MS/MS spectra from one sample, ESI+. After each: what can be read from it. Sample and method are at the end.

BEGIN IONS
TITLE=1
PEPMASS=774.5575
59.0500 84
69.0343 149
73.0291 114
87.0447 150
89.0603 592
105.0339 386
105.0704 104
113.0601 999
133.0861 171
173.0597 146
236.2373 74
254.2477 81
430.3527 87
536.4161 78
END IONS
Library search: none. Formula: undetermined. Small ions: 133.0861 C6H13O3+, 113.0601 C6H9O2+, 105.0704 C8H9+, 89.0603 C4H9O2+, 87.0447 C4H7O2+, 73.0291 C3H5O2+, 69.0343 C4H5O+, 59.0500 C3H7O+. Observed at 1191 s.

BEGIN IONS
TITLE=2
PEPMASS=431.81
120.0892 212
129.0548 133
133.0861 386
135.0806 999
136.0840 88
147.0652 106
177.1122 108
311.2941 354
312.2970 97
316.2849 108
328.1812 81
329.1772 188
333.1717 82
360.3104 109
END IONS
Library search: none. Formula: undetermined. Small ions: 135.0806 C9H11O+, 133.0861 C6H13O3+, 129.0548 C6H9O3+. Observed at 1191 s.

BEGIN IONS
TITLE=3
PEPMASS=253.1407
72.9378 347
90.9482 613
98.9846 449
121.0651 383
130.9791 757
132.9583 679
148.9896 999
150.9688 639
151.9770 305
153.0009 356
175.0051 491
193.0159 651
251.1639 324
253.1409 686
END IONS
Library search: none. Formula: undetermined. Observed at 1192 s.

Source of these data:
Species: Theonella swinhoei
Instrument: Q Exactive
Preparation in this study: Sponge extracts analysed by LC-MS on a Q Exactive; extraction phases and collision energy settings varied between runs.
Study: Theonella swinhoei (white chemotype)
